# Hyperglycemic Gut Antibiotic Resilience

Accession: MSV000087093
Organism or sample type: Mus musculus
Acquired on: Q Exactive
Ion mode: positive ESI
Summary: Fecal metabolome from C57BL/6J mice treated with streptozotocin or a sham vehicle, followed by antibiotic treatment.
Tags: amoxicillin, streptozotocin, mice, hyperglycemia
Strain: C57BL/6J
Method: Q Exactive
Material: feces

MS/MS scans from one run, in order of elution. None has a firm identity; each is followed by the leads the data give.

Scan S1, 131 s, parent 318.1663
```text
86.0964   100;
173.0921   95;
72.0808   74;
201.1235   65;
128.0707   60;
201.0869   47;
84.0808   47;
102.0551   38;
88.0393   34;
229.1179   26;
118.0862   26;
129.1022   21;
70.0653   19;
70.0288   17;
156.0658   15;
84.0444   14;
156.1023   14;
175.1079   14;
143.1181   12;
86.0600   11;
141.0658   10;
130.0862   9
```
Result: Likely formula C13H23N3O6 ([M+H]+, ion C13H24N3O6+). A better scan would help confirm this. Confidence 0.92.
Assigned peaks: 70.0288: C3H4NO+; 70.0653: C4H8N+; 72.0808: C4H10N+; 84.0444: C4H6NO+; 84.0808: C5H10N+; 86.0600: C4H8NO+; 86.0964: C5H12N+; 88.0393: C3H6NO2+; 102.0551: C4H8NO2+; 118.0862: C5H12NO2+; 128.0707: C6H10NO2+ loss of C7H14N2O4; 129.1022: C6H13N2O+ loss of C7H11NO5; 130.0862: C6H12NO2+ loss of C7H12N2O4; 141.0658: C6H9N2O2+ loss of C7H15NO4; 143.1181: C7H15N2O+ loss of C6H9NO5; 156.0658: C7H10NO3+ loss of C6H14N2O3; 156.1023: C8H14NO2+ loss of C5H10N2O4; 173.0921: C7H13N2O3+ loss of C6H11NO3; 175.1079: C7H15N2O3+ loss of C6H9NO3; 201.0869: C8H13N2O4+ loss of C5H11NO2; 201.1235: C9H17N2O3+ loss of C4H7NO3; 229.1179: C10H17N2O4+ loss of C3H7NO2

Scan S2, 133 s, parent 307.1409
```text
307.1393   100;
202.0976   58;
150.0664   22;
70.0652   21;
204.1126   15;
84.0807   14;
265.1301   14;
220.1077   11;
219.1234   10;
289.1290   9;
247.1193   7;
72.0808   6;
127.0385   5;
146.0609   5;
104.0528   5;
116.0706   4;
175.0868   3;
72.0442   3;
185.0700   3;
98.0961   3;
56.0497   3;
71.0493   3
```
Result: Mass differences fit H2O to 289.1290, C2H2O to 265.1301, C2H4O2 to 247.1193. Tentative formulas, best first: C14H19N4O4+ (96% of fragment height). Top candidate: [M+H]+ of C14H18N4O4. Assuming C14H19N4O4+: peaks explained: 289.1290 C14H17N4O3+, 265.1301 C12H17N4O3+, 247.1193 C12H15N4O2+, 220.1077 C11H14N3O2+, 219.1234 C11H15N4O+, 204.1126 C11H14N3O+, 202.0976 C11H12N3O+, 185.0700 C11H9N2O+, 175.0868 C10H11N2O+, 150.0664 C7H8N3O+, 146.0609 C9H8NO+, 127.0385 C6H7O3+, 116.0706 C5H10NO2+, 98.0961 C6H12N+, 84.0807 C5H10N+, 72.0808 C4H10N+, 72.0442 C3H6NO+, 71.0493 C4H7O+, 70.0652 C4H8N+, 56.0497 C3H6N+.

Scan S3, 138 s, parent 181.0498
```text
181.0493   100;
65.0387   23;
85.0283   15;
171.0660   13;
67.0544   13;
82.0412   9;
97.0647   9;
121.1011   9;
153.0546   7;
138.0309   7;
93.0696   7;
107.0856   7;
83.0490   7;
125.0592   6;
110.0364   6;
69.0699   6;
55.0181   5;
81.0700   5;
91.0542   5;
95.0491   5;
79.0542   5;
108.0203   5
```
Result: Mass differences fit CO to 153.0546, C3H2O3 to 95.0491. Fragments with one fitting formula: 93.0696 C7H9+, 91.0542 C7H7+, 85.0283 C4H5O2+, 79.0542 C6H7+, 67.0544 C5H7+, 65.0387 C5H5+, 55.0181 C3H3O+. Commonly read as 91.0542 (benzyl or tropylium), though other structures fit.

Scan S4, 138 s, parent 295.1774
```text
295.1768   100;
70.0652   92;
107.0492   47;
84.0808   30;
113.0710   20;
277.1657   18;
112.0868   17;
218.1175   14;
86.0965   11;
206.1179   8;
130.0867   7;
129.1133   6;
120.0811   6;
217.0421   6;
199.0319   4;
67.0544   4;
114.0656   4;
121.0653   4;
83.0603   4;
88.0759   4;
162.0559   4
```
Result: Tentative composition C14H23N4O3+. The call may need more than this one scan. Confidence 0.50.
Assigned peaks: 67.0544: C5H7+; 70.0652: C4H8N+; 83.0603: C4H7N2+; 84.0808: C5H10N+; 86.0965: C5H12N+; 88.0759: C4H10NO+; 107.0492: C7H7O+ loss of C7H16N4O2; 112.0868: C5H10N3+ loss of C9H13NO3; 113.0710: C5H9N2O+ loss of C9H14N2O2; 114.0656: C4H8N3O+ loss of C10H15NO2; 120.0811: C8H10N+ loss of C6H13N3O3; 121.0653: C8H9O+ loss of C6H14N4O2; 129.1133: C5H13N4+ loss of C9H10O3; 130.0867: C6H12NO2+ loss of C8H11N3O; 162.0559: C9H8NO2+ loss of C5H15N3O; 206.1179: C12H16NO2+ loss of C2H7N3O; 218.1175: C13H16NO2+ loss of CH7N3O; 277.1657: C14H21N4O2+ loss of H2O; 295.1768: C14H23N4O3+ (precursor)

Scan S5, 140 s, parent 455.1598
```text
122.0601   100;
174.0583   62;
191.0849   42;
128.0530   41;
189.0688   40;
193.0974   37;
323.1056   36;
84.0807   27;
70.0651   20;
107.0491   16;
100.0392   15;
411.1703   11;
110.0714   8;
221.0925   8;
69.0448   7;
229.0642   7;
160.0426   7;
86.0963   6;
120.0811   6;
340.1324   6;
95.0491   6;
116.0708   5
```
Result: Likely formula C19H26N4O7S ([M+H]+, ion C19H27N4O7S+). A better scan would help confirm this. Confidence 0.76.
Assigned peaks: 69.0448: C3H5N2+; 70.0651: C4H8N+; 84.0807: C5H10N+; 86.0963: C5H12N+; 95.0491: C6H7O+; 100.0392: C4H6NO2+; 107.0491: C7H7O+; 110.0714: C5H8N3+; 116.0708: C5H10NO2+; 120.0811: C8H10N+; 122.0601: C7H8NO+; 128.0530: C6H10NS+; 160.0426: C6H10NO2S+; 174.0583: C7H12NO2S+; 193.0974: C10H13N2O2+; 221.0925: C11H13N2O3+; 323.1056: C15H19N2O4S+ loss of C4H8N2O3; 340.1324: C15H22N3O4S+ loss of C4H5NO3; 411.1703: C18H27N4O5S+ loss of CO2

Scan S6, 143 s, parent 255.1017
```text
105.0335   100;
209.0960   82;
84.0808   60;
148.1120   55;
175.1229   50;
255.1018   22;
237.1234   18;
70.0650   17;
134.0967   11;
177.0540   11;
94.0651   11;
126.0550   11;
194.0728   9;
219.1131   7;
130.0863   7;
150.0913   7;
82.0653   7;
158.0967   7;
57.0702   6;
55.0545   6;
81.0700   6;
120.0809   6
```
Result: Mass differences fit CH2O2 to 209.0960, C6H6 to 177.0540. Fragments with one fitting formula: 148.1120 C10H14N+, 134.0967 C9H12N+, 120.0809 C8H10N+, 94.0651 C6H8N+, 84.0808 C5H10N+, 82.0653 C5H8N+, 81.0700 C6H9+, 70.0650 C4H8N+, 57.0702 C4H9+, 55.0545 C4H7+. Commonly read as 84.0808 (lysine or pipecolate immonium), 70.0650 (proline immonium), though other structures fit.

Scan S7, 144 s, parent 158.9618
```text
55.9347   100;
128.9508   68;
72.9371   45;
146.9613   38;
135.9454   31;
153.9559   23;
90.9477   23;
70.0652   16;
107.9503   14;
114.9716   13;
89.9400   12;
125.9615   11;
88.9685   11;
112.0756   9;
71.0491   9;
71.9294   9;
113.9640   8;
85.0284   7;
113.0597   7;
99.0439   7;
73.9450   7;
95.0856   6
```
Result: Likely inorganic or metal-containing ion. Confidence 0.80.

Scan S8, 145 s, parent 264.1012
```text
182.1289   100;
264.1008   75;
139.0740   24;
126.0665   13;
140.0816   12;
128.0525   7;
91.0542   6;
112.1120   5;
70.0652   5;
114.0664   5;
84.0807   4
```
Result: Fragments with one fitting formula: 140.0816 C6H10N3O+, 112.1120 C7H14N+, 91.0542 C7H7+. Tentative formulas, best first: C9H18N3O4S+ (91% of fragment height).
